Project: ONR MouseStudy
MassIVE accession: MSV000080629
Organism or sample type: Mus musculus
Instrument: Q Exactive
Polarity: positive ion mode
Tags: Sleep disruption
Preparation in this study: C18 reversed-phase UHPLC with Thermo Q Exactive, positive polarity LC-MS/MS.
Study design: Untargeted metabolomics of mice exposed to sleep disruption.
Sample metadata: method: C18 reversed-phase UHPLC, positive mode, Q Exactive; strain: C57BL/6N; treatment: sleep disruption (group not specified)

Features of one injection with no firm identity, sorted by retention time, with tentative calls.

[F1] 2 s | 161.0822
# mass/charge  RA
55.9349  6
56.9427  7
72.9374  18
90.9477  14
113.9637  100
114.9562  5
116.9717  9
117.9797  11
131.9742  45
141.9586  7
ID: Likely inorganic or metal-containing ion.

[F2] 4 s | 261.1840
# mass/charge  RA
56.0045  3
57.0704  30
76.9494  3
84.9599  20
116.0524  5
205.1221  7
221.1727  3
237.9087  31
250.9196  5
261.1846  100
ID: Best ion formula, uncertain: C17H25O2+. A better scan would help confirm this.

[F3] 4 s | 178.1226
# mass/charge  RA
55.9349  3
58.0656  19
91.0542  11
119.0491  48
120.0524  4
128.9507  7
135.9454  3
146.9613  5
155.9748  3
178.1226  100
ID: Tentatively trimethyl(phenacyl)azanium, C[N+](C)(C)CC(=O)c1ccccc1 or a related isomer (C11H16NO, [M]+).
Peak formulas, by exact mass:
- 58.0656 C3H8N+
- 91.0542 C7H7+
- 119.0491 C8H7O+
- 178.1226 C11H16NO+ (precursor)
Candidates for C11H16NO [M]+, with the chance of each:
- trimethyl(phenacyl)azanium, C[N+](C)(C)CC(=O)c1ccccc1 44%
- other 56%

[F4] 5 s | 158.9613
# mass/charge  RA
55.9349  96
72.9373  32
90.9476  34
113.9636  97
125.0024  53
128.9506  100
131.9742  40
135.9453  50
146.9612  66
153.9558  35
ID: Likely inorganic or metal-containing ion.

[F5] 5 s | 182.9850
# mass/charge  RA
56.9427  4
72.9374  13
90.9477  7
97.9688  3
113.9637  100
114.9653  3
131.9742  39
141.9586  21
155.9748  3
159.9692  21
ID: Likely inorganic or metal-containing ion.

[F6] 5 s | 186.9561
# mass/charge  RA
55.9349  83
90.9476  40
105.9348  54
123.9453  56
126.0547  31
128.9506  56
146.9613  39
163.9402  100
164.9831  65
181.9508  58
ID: Likely inorganic or metal-containing ion.

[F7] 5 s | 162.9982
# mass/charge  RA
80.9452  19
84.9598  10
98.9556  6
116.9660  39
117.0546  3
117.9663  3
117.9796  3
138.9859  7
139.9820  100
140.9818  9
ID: Likely inorganic or metal-containing ion.

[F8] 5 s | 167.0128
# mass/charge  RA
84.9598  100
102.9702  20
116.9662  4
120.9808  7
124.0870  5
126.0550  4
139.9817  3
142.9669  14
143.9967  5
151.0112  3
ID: Reads as calcium adduct ion (CaC5H7N2O2+).

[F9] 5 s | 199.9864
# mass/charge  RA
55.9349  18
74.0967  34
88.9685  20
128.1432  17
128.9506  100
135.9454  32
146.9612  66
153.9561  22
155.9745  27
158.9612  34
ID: Likely inorganic or metal-containing ion.

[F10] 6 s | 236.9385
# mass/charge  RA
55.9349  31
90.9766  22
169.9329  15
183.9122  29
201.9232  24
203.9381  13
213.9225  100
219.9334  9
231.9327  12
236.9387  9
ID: Likely inorganic or metal-containing ion.

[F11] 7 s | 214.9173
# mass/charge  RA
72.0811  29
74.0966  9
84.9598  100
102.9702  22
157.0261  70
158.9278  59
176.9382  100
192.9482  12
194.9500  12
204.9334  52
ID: Likely inorganic or metal-containing ion.

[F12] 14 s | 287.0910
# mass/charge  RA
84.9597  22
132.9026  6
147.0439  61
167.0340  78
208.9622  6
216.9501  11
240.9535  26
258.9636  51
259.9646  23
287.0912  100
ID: [M+H]+ of C16H14O5; best candidate, uncertain: Sakuranetin, COc1cc(O)c2c(c1)OC(c1ccc(O)cc1)CC2=O. Class: Flavonoids.
Peak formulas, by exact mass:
- 147.0439 C9H7O2+
- 167.0340 C8H7O4+
- 287.0912 C16H15O5+ (precursor)
Candidates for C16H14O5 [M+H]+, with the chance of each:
- Sakuranetin, COc1cc(O)c2c(c1)OC(c1ccc(O)cc1)CC2=O 56%
- COc1cc(O)cc2c1C(=O)CC(c1ccc(O)cc1)O2 5%
- Poriol, Cc1c(O)cc2c(c1O)C(=O)CC(c1ccc(O)cc1)O2 5%
- Helichrysetin, COc1cc(O)cc(O)c1C(=O)C=Cc1ccc(O)cc1 3%
- other 31%

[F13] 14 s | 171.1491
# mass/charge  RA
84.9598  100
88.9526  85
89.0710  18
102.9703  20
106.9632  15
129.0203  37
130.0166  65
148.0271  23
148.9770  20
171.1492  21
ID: Ion formula C9H19N2O+; adduct and structure open. A better scan would help confirm this. Some main peaks are unassigned, so the spectrum may be mixed.

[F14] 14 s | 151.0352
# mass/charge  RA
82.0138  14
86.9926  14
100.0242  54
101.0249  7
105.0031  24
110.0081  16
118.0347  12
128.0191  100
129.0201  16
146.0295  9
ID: Reads as magnesium adduct ion (MgC5H7N2O2+).

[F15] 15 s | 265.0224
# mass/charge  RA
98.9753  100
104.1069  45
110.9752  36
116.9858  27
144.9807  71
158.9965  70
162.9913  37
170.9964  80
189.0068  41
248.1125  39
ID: Reads as calcium adduct ion (CaC7H13O8+).

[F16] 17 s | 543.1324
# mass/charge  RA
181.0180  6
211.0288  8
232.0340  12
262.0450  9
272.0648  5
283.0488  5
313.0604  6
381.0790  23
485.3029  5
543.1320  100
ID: C21H28NaO15+; most likely C21H28O15 as [M+Na]+. No structure assigned. A better scan would help confirm this.
Peak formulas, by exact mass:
- 232.0340 C10H9NaO5+•
- 262.0450 C11H11NaO6+•
- 272.0648 C13H13NaO5+•
- 381.0790 C15H18NaO10+
- 543.1320 C21H28NaO15+ (precursor)

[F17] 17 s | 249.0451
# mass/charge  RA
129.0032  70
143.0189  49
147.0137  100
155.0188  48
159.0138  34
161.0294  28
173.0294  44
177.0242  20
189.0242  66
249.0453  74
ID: Losses from the precursor: C2H4O2 to 189.0242. No formula scored well. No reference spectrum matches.

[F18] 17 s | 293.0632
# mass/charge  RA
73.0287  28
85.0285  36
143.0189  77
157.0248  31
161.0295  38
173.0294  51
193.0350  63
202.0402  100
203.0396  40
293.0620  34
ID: By mass alone: 85.0285 C4H5O2+, 73.0287 C3H5O2+. No formula scored well. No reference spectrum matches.

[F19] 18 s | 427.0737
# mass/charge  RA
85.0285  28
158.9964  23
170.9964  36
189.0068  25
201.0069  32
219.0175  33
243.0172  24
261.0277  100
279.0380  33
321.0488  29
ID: By mass alone: 85.0285 C4H5O2+. Candidate ion formulas, none certain: C16H19N4O6S2+ 0.21. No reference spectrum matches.

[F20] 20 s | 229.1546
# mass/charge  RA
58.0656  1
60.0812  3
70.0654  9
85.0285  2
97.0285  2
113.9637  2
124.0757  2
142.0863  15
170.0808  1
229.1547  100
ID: Likely Tmap, CC(C(=O)N1CCCC1C(=O)[O-])[N+](C)(C)C (C11H21N2O3, [M]+).
Peak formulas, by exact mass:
- 58.0656 C3H8N+
- 60.0812 C3H10N+ protonated trimethylamine
- 70.0654 C4H8N+ pyrrolinium (proline/pyrrolidine immonium)
- 85.0285 C4H5O2+
- 97.0285 C5H5O2+
- 124.0757 C7H10NO+
- 142.0863 C7H12NO2+
- 170.0808 C8H12NO3+
- 229.1547 C11H21N2O3+ (precursor)
Candidates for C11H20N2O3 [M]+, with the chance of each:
- Tmap, CC(C(=O)N1CCCC1C(=O)[O-])[N+](C)(C)C 76%
- other 24%

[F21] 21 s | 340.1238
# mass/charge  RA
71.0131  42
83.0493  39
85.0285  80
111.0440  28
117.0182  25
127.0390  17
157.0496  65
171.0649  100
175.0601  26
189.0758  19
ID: C12H22NO10+; most likely C12H18O10 as [M+NH4]+. No structure assigned.
Peak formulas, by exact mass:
- 71.0131 C3H3O2+
- 83.0493 C5H7O+
- 85.0285 C4H5O2+
- 111.0440 C6H7O2+
- 117.0182 C4H5O4+
- 127.0390 C6H7O3+
- 157.0496 C7H9O4+
- 171.0649 C8H11O4+
- 175.0601 C7H11O5+
- 189.0758 C8H13O5+
Candidates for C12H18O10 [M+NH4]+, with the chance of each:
- Lepidimoic acid, CC1OC(O)C(OC2OC(C(=O)O)=CC(O)C2O)C(O)C1O 17%
- CC(O)C(O)C(O)C(C=O)OC1OC(C(=O)O)=CC(O)C1O 3%
- other 80%

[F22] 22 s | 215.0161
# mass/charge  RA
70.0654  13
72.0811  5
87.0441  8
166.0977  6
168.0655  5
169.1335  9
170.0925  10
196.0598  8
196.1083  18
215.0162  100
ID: By mass alone: 87.0441 C4H7O2+. No formula scored well. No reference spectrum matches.

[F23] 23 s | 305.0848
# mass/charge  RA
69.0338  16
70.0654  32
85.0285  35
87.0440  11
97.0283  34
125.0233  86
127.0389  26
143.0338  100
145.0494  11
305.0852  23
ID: By mass alone: 87.0440 C4H7O2+, 85.0285 C4H5O2+, 70.0654 C4H8N+, 69.0338 C4H5O+. No formula scored well. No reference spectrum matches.

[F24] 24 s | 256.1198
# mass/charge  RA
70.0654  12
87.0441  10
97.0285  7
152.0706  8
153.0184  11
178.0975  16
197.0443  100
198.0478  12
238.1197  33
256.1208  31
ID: By mass alone: 87.0441 C4H7O2+, 70.0654 C4H8N+. No formula scored well. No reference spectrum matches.

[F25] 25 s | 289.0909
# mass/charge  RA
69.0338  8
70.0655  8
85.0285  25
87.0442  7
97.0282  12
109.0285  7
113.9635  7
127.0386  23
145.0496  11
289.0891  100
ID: Losses from the precursor: C6H10O5 to 127.0386, C6H12O6 to 109.0285. By mass alone: 87.0442 C4H7O2+, 85.0285 C4H5O2+, 70.0655 C4H8N+, 69.0338 C4H5O+. No formula scored well. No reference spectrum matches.

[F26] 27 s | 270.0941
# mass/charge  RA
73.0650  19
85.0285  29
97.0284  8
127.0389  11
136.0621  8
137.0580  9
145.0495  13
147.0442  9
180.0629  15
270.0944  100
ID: By mass alone: 85.0285 C4H5O2+, 73.0650 C4H9O+. Candidate ion formulas, none certain: C10H17NNaO6+ 0.10. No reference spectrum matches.

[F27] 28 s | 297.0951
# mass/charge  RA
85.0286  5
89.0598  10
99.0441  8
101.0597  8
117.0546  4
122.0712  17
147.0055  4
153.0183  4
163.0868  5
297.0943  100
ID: By mass alone: 117.0546 C5H9O3+, 89.0598 C4H9O2+, 85.0286 C4H5O2+. No formula scored well. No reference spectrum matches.

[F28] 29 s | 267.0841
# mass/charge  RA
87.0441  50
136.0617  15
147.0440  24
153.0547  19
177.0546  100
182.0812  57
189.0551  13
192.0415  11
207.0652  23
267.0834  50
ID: By mass alone: 87.0441 C4H7O2+. No formula scored well. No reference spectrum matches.

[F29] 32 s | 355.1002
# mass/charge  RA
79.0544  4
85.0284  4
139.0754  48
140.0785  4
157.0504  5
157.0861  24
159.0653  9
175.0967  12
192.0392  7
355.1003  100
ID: Best ion formula, uncertain: C16H19O9+. A better scan would help confirm this.
Peak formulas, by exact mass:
- 79.0544 C6H7+
- 85.0284 C4H5O2+
- 139.0754 C8H11O2+
- 157.0504 C7H9O4+
- 157.0861 C8H13O3+
- 159.0653 C7H11O4+
- 175.0967 C8H15O4+
- 355.1003 C16H19O9+ (precursor)
Candidates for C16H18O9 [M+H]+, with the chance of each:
- Cc1cc(=O)c2ccc(O)c(OC3OC(CO)C(O)C(O)C3O)c2o1 6%
- C=Cc1oc2c(O)c(OC3OC(CO)C(O)C(O)C3O)ccc2c1O 4%
- CC=C1Oc2c(ccc(OC3OC(CO)C(O)C(O)C3O)c2O)C1=O 3%
- other 87%

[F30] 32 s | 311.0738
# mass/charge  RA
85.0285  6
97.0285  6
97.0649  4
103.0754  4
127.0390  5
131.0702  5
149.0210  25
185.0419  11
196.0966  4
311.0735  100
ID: Tentatively 2-(2,4-dihydroxyphenoxy)-6-(hydroxymethyl)oxane-3,4,5-triol, OCC1OC(Oc2ccc(O)cc2O)C(O)C(O)C1O or a related isomer (C12H16O8, [M+Na]+). Class: Organooxygen compounds.
Peak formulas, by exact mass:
- 85.0285 C4H5O2+
- 97.0285 C5H5O2+
- 97.0649 C6H9O+
- 103.0754 C5H11O2+
- 127.0390 C6H7O3+
- 131.0702 C6H11O3+
- 149.0210 C6H6NaO3+
- 185.0419 C6H10NaO5+
- 311.0735 C12H16NaO8+ (precursor)
Candidates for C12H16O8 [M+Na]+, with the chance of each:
- 2-(2,4-dihydroxyphenoxy)-6-(hydroxymethyl)oxane-3,4,5-triol, OCC1OC(Oc2ccc(O)cc2O)C(O)C(O)C1O 21%
- 2-(2,5-dihydroxyphenoxy)-6-(hydroxymethyl)oxane-3,4,5-triol, OCC1OC(Oc2cc(O)ccc2O)C(O)C(O)C1O 11%
- O=C1OC2C(OC(CO)C(O)C2O)OC12C=CC(O)C2 5%
- 2-(2,3-dihydroxyphenoxy)-6-(hydroxymethyl)oxane-3,4,5-triol, OCC1OC(Oc2cccc(O)c2O)C(O)C(O)C1O 4%
- other 59%
